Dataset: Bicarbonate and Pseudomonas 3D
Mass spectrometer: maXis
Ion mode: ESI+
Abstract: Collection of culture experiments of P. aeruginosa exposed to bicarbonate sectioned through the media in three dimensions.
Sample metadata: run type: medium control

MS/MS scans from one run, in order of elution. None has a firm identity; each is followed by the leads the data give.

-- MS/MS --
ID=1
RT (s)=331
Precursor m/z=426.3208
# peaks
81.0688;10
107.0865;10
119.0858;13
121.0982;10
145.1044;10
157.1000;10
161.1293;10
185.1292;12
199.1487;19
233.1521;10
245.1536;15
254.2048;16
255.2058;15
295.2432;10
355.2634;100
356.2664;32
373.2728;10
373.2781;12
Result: [M+NH4]+ of C24H40O5; a weak lead is cholic acid, CC(CCC(=O)O)C1CCC2C3C(O)CC4CC(O)CCC4(C)C3CC(O)C12C or something close to it. (p = 0.55).
Ranked candidates for C24H40O5 [M+NH4]+: cholic acid, CC(CCC(=O)O)C1CCC2C3C(O)CC4CC(O)CCC4(C)C3CC(O)C12C, p=0.10; 1beta,3alpha,7alpha-Trihydroxy-5beta-cholan-24-oic Acid, CC(CCC(=O)O)C1CCC2C3C(O)CC4CC(O)CC(O)C4(C)C3CCC12C, p=0.07; CC(CCC(=O)O)C1CC(O)C2C3CCC4CC(O)CCC4(C)C3C(O)CC12C, p=0.05; 3a,7a,14a-(OH)3-5b-cholanic acid, CC(CCC(=O)O)C1CCC2(O)C3C(O)CC4CC(O)CCC4(C)C3CCC12C, p=0.04; not listed, p=0.74
Peaks: 373.2728 C24H37O3+ loss of 2 H2O + NH3; 355.2634 C24H35O2+ loss of H9NO3; 295.2432 C22H31+; 233.1521 C15H21O2+; 199.1487 C15H19+; 157.1000 C12H13+; 119.0858 C9H11+; 107.0865 C8H11+; 81.0688 C6H9+

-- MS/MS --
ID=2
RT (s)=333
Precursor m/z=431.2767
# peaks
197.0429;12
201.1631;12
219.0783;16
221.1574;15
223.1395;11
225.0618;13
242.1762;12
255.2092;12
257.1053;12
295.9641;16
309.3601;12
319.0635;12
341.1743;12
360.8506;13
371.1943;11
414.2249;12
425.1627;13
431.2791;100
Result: Best ion formula, uncertain: C24H40NaO5+. Another ion of the same compound would help confirm this. Much of the strong signal is not assigned to this ion.

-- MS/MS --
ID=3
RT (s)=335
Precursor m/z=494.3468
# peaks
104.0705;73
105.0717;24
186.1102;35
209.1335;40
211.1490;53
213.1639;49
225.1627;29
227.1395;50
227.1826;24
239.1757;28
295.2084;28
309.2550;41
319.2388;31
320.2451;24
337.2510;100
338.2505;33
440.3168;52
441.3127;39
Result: Ion C28H48NO6+, likely [M+H]+ of C28H47NO6; structure open. Much of the strong signal is not assigned to this ion.

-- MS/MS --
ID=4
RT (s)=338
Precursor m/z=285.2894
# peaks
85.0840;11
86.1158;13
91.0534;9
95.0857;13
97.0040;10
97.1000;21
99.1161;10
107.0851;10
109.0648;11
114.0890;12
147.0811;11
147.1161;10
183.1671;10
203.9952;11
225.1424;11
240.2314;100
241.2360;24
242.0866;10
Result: Best ion formula, uncertain: C17H37N2O+. (p = 0.58).
Ranked candidates for C17H36N2O [M+H]+: N-[2-(dimethylamino)ethyl]tridecanamide, CCCCCCCCCCCCC(=O)NCCN(C)C, p=0.05; N-[3-(Dimethylamino)propyl]dodecanamide, CCCCCCCCCCCC(=O)NCCCN(C)C, p=0.05; not listed, p=0.90
Peaks: 240.2314 C15H30NO+ loss of C2H7N; 147.1161 C11H15+; 109.0648 C7H9O+; 107.0851 C8H11+; 99.1161 C7H15+; 97.1000 C7H13+; 95.0857 C7H11+; 91.0534 C7H7+

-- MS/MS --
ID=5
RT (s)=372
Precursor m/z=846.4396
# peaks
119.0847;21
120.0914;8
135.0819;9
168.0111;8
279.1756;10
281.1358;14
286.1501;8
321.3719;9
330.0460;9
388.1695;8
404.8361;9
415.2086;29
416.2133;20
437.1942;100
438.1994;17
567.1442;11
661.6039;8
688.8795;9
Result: Best ion formula, uncertain: C48H64NO12+. Another ion of the same compound would help confirm this. (p = 0.75).
Peaks: 567.1442 C29H27O12+; 437.1942 C26H29O6+; 416.2133 C16H34NO11+; 415.2086 C24H31O6+; 388.1695 C28H22NO+; 330.0460 C12H12NO10+; 286.1501 C10H24NO8+; 281.1358 C15H21O5+; 279.1756 C20H23O+; 119.0847 C9H11+

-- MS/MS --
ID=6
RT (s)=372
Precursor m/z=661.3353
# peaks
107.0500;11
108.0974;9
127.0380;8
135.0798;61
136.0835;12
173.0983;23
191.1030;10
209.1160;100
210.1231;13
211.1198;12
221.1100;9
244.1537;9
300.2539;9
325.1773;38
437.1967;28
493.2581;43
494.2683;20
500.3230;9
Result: Ion C39H49O9+, likely [M+H]+ of C39H48O9; structure open. (p = 0.75).
Ranked candidates for C39H48O9 [M+H]+: CC(C)(c1ccc(OCC(O)CO)cc1)c1ccc(OCC(O)COc2ccc(C(C)(C)c3ccc(OCC(O)CO)cc3)cc2)cc1, p=0.48; COC(O)COc1ccc(C(C)(C)c2ccc(OCC(O)COc3ccc(C(C)(C)c4ccc(OCC(O)OC)cc4)cc3)cc2)cc1, p=0.06; not listed, p=0.46
Peaks: 494.2683 C30H38O6+•; 493.2581 C30H37O6+; 437.1967 C26H29O6+; 325.1773 C21H25O3+; 210.1231 C12H18O3+•; 209.1160 C12H17O3+; 135.0798 C9H11O+; 127.0380 C6H7O3+; 107.0500 C7H7O+

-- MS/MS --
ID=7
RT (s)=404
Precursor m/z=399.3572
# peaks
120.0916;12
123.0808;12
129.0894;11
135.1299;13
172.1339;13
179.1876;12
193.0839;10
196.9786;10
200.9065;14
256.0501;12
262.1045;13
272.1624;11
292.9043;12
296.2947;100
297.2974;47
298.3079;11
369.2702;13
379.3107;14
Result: Best ion formula, uncertain: C23H47N2O3+. Much of the strong signal is not assigned to this ion.

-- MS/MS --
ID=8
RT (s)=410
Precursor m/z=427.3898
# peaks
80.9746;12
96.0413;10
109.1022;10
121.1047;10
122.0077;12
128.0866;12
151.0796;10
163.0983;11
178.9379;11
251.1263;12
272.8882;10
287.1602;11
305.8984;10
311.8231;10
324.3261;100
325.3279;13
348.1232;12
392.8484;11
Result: Best ion formula, uncertain: C25H51N2O3+. Much of the strong signal is not assigned to this ion.

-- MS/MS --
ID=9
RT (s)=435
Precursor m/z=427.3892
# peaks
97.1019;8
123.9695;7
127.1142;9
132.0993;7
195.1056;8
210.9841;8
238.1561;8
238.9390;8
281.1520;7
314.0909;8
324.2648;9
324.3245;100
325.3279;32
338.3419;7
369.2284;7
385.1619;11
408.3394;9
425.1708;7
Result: Best ion formula, uncertain: C25H51N2O3+. (p = 0.65).
Ranked candidates for C25H50N2O3 [M+H]+: carboxymethyl-dimethyl-[3-(octadecanoylamino)propyl]azanium, CCCCCCCCCCCCCCCCCC(=O)NCCC[N+](C)(C)CC(=O)[O-], p=0.44; CC(C)CCCCCCCCCCCCCCC(=O)NCCC[N+](C)(C)CC(=O)[O-], p=0.04; not listed, p=0.52
Peaks: 338.3419 C22H44NO+ loss of C3H7NO2; 324.3245 C21H42NO+; 97.1019 C7H13+

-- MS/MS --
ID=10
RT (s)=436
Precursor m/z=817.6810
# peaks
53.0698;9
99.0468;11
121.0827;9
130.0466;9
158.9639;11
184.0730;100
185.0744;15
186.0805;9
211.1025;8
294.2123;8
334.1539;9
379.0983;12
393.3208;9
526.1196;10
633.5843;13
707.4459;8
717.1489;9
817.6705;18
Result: A weak lead: PC O-38:2, C46H90NO7P, [M+NH4]+. (p = 0.58).
Peaks: 817.6705 C46H94N2O7P+ (precursor); 184.0730 C5H15NO4P+

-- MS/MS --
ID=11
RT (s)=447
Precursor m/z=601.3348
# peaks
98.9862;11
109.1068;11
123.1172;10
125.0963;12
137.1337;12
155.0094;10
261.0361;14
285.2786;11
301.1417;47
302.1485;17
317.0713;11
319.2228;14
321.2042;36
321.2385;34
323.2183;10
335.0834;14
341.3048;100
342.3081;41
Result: A weak lead: LPI 18:0, C27H53O12P, [M+H]+. (p = 0.58).
Peaks: 341.3048 C21H41O3+; 321.2042 C19H29O4+; 285.2786 C18H37O2+; 261.0361 C6H14O9P+; 155.0094 C3H8O5P+; 125.0963 C8H13O+; 123.1172 C9H15+

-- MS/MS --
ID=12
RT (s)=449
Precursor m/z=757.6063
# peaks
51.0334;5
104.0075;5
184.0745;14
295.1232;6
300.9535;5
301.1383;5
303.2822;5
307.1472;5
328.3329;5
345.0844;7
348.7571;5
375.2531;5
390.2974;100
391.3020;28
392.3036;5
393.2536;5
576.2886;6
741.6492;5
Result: Best ion formula, uncertain: C44H82N2NaO6+. Another ion of the same compound would help confirm this. (p = 0.61).
Peaks: 375.2531 C23H35O4+; 184.0745 C12H10NO+

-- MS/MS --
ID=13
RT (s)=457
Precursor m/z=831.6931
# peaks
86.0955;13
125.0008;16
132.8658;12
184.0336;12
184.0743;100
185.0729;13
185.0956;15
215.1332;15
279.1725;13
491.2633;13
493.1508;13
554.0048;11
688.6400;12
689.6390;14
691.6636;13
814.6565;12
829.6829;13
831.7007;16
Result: Best ion formula, uncertain: C47H96N2O7P+.

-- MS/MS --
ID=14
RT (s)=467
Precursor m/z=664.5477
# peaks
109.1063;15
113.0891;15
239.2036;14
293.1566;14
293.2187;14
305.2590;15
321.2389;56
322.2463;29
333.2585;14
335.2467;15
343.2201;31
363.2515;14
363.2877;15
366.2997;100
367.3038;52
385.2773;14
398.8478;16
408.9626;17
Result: Best ion formula, uncertain: C40H74NO6+. A better scan would help confirm this. Much of the strong signal is not assigned to this ion.

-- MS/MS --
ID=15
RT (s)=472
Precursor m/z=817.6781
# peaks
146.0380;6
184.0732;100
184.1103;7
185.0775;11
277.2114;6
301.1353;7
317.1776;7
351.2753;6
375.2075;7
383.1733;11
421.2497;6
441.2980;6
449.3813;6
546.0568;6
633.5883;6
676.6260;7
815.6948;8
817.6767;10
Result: A weak lead: PC O-38:2, C46H90NO7P, [M+NH4]+. (p = 0.63).
Peaks: 817.6767 C46H94N2O7P+ (precursor); 676.6260 C43H82NO4+; 633.5883 C40H77N2O3+; 277.2114 C13H29N2O4+; 184.0732 C5H15NO4P+

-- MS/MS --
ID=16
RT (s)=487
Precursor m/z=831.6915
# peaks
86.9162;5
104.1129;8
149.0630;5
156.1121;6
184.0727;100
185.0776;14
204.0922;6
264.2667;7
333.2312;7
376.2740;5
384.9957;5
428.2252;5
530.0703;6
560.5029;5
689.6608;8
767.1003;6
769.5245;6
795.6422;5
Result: A weak lead: SM 42:1;O3, C47H95N2O7P, [M+H]+. (p = 0.58).
Peaks: 689.6608 C42H90O4P+; 264.2667 C18H34N+; 184.0727 C5H15NO4P+

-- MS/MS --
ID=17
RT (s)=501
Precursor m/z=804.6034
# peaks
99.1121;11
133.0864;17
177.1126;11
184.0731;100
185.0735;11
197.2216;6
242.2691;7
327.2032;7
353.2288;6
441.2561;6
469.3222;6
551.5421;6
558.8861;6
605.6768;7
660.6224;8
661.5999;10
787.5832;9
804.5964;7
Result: By mass alone: 133.0864 C6H13O3+.

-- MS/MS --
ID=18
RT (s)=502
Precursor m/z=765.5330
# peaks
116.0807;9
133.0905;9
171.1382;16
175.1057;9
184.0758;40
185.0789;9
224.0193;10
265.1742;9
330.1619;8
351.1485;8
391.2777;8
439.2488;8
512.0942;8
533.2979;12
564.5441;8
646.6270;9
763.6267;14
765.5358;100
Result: By mass alone: 116.0807 C4H10N3O+.

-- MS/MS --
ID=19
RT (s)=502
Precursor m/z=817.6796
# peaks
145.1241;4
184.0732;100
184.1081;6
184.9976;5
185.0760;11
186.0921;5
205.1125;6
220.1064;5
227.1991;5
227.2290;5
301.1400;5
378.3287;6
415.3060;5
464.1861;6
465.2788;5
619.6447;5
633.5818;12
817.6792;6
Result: Best ion formula, uncertain: C46H94N2O7P+. (p = 0.75).
Peaks: 817.6792 C46H94N2O7P+ (precursor); 633.5818 C41H77O4+; 619.6447 C41H83N2O+; 227.1991 C14H27O2+; 186.0921 C12H12NO+; 184.1081 C6H19NO3P+; 184.0732 C5H15NO4P+

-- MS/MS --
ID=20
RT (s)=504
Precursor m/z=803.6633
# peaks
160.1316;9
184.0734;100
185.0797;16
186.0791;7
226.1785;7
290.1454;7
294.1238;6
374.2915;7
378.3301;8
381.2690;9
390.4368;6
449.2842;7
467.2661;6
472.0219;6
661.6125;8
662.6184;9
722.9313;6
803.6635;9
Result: Best ion formula, uncertain: C45H92N2O7P+.
Peaks: 803.6635 C45H92N2O7P+ (precursor); 662.6184 C39H85NO4P+; 294.1238 C15H21NO3P+; 226.1785 C13H24NO2+; 184.0734 C5H15NO4P+

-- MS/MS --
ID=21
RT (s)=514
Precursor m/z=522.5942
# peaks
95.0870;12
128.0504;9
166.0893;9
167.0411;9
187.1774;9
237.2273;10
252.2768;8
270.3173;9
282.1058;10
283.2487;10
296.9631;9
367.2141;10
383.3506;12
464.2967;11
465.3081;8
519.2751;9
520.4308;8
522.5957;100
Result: Best ion formula, uncertain: C36H76N+. A better scan would help confirm this.

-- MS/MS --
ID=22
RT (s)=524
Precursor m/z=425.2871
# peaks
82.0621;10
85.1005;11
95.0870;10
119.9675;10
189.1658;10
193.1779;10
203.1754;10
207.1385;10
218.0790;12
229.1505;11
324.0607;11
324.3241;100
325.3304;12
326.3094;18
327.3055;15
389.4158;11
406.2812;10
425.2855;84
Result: By mass alone: 85.1005 C6H13+.

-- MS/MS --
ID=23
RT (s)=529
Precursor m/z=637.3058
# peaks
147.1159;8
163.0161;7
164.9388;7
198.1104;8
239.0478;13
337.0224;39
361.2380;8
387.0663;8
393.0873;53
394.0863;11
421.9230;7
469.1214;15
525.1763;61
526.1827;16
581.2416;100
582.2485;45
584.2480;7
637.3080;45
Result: Best ion formula, uncertain: C33H51O8P2+. (p = 0.58).
Ranked candidates for C33H50O8P2 [M+H]+: CC(C)(C)c1ccc(OP2(=O)OCC3(CO2)COP(=O)(Oc2ccc(C(C)(C)C)cc2C(C)(C)C)OC3)c(C(C)(C)C)c1, p=0.47; not listed, p=0.53
Peaks: 637.3080 C33H51O8P2+ (precursor); 582.2485 C29H44O8P2+•; 581.2416 C29H43O8P2+ loss of C4H8; 525.1763 C25H35O8P2+; 393.0873 C15H23O8P2+; 361.2380 C22H33O4+; 337.0224 C11H15O8P2+; 163.0161 C5H8O4P+; 147.1159 C11H15+

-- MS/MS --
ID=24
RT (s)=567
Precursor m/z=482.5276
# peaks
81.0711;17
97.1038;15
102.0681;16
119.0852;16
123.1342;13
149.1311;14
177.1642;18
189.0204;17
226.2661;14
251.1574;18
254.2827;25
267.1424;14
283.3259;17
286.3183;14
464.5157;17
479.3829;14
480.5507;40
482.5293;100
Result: Neutral losses: H2O to 464.5157. By mass alone: 119.0852 C9H11+.

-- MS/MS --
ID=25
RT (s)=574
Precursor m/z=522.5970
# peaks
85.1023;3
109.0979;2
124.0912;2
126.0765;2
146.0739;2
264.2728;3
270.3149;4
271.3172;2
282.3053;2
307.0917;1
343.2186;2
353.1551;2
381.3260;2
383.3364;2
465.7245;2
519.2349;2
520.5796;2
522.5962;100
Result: Ion formula C36H76N+; adduct and structure open.
